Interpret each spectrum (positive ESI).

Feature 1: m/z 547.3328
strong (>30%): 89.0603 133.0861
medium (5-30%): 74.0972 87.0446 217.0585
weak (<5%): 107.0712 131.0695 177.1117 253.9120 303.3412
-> Likely dodecaethylene glycol, OCCOCCOCCOCCOCCOCCOCCOCCOCCOCCOCCOCCO (C24H50O13, [M+H]+). Likely class: Organooxygen compounds. (p = 0.82). RT 225 s.
Structure candidates for C24H50O13 [M+H]+, most likely first: dodecaethylene glycol, OCCOCCOCCOCCOCCOCCOCCOCCOCCOCCOCCOCCO: 82%; something else: 18%
Peak assignments: m/z 87.0446 C4H7O2+; m/z 89.0603 C4H9O2+ (piece *CCOCCO); m/z 133.0861 C6H13O3+ (piece *CCOCCOCCO); m/z 177.1117 C8H17O4+ (piece *CCOCCOCCOCCO)

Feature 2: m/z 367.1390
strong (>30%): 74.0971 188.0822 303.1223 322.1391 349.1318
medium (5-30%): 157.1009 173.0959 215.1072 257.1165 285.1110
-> C18H23O8+; most likely C18H22O8 as [M+H]+. No structure assigned. RT 213 s.

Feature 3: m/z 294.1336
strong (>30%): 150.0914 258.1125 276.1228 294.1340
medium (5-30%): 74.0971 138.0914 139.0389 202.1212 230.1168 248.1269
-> C15H20NO5+; most likely C15H19NO5 as [M+H]+. No structure assigned. (p = 0.82). RT 216 s.
Peak assignments: m/z 74.0971 C4H12N+; m/z 138.0914 C8H12NO+; m/z 139.0389 C7H7O3+; m/z 150.0914 C9H12NO+; m/z 258.1125 C15H16NO3+ (loss of 2 H2O); m/z 276.1228 C15H18NO4+ (loss of H2O); m/z 294.1340 C15H20NO5+ precursor

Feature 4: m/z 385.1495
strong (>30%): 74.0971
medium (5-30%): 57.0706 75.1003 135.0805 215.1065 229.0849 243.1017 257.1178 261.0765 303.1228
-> C18H25O9+; most likely C18H24O9 as [M+H]+. No structure assigned. Much of the strong signal is not assigned to this ion. RT 219 s.

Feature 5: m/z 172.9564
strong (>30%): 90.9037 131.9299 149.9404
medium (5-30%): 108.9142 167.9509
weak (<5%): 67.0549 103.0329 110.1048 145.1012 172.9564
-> Likely inorganic or metal-containing ion. (p = 0.80). RT 205 s.

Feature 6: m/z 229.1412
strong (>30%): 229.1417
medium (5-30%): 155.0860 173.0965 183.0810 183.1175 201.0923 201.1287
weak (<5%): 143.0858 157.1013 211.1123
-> No annotation. RT 221 s.

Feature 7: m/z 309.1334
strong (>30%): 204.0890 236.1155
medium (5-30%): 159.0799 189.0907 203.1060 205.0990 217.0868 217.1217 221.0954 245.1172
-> Best ion formula, uncertain: C16H21O6+. A better scan would help confirm this. RT 219 s.

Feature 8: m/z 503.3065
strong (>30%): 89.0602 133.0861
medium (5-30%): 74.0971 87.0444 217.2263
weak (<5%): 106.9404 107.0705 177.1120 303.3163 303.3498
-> Likely undecaethylene glycol, OCCOCCOCCOCCOCCOCCOCCOCCOCCOCCOCCO (C22H46O12, [M+H]+). Likely class: Organooxygen compounds. (p = 0.84). RT 214 s.
Structure candidates for C22H46O12 [M+H]+, most likely first: undecaethylene glycol, OCCOCCOCCOCCOCCOCCOCCOCCOCCOCCOCCO: 84%; something else: 16%
Peak assignments: m/z 87.0444 C4H7O2+; m/z 89.0602 C4H9O2+ (piece *CCOCCO); m/z 133.0861 C6H13O3+ (piece *CCOCCOCCO)

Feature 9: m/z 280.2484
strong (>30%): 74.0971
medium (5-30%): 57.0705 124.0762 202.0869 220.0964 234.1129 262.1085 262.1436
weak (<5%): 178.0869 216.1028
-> Small ions: 74.0971 C4H12N+. RT 221 s.

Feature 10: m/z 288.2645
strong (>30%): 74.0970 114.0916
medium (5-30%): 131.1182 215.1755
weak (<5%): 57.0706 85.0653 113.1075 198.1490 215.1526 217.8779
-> Candidate ion formulas, none certain: C15H34N3O2+ (score 0.78, explains 77%). The first would be C15H33N3O2 as [M+H]+. Under C15H34N3O2+: fragments: 215.1755 C11H23N2O2+, 131.1182 C6H15N2O+, 114.0916 C6H12NO+, 74.0970 C4H12N+, 57.0706 C4H9+. RT 200 s.

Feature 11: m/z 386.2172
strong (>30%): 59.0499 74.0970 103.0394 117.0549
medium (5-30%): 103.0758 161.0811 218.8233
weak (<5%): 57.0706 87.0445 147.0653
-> Best ion formula, uncertain: C19H32NO7+. A better scan would help confirm this. (p = 0.72). RT 206 s.
Peak assignments: m/z 57.0706 C4H9+; m/z 59.0499 C3H7O+; m/z 87.0445 C4H7O2+; m/z 103.0394 C4H7O3+; m/z 103.0758 C5H11O2+; m/z 117.0549 C5H9O3+; m/z 161.0811 C7H13O4+

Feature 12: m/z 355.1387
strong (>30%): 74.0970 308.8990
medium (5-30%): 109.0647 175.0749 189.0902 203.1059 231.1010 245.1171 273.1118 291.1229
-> C17H23O8+; most likely C17H22O8 as [M+H]+. No structure assigned. (p = 0.93). RT 223 s.
Peak assignments: m/z 109.0647 C7H9O+; m/z 175.0749 C11H11O2+; m/z 245.1171 C15H17O3+; m/z 273.1118 C16H17O4+ (loss of CH6O4); m/z 291.1229 C16H19O5+ (loss of CH2O2 + H2O)

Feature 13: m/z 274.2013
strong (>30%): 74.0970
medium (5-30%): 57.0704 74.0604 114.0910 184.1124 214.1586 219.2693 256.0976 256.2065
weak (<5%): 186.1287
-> Composition C14H28NO4+; not identified further. A better scan would help confirm this. (p = 0.98). RT 215 s.
Peak assignments: m/z 57.0704 C4H9+; m/z 74.0604 C3H8NO+; m/z 74.0970 C4H12N+; m/z 114.0910 C6H12NO+; m/z 186.1287 C13H16N+ (loss of CH12O4)

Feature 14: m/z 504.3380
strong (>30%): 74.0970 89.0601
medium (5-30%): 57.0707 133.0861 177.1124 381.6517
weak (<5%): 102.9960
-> Composition C22H50NO11+; not identified further. Likely class: Organooxygen compounds. A better scan would help confirm this. (p = 0.97). RT 201 s.
Peak assignments: m/z 57.0707 C4H9+; m/z 89.0601 C4H9O2+; m/z 133.0861 C6H13O3+; m/z 177.1124 C8H17O4+

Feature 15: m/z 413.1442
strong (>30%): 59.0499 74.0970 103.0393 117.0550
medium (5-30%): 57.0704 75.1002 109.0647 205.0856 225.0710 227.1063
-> Best ion formula, uncertain: C19H25O10+. (p = 0.84). RT 223 s.
Peak assignments: m/z 57.0704 C4H9+; m/z 59.0499 C3H7O+; m/z 103.0393 C4H7O3+; m/z 109.0647 C7H9O+; m/z 117.0550 C5H9O3+; m/z 205.0856 C12H13O3+; m/z 227.1063 C15H15O2+

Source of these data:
Source given for the study: environmental samples
MS platform: Q Exactive
Run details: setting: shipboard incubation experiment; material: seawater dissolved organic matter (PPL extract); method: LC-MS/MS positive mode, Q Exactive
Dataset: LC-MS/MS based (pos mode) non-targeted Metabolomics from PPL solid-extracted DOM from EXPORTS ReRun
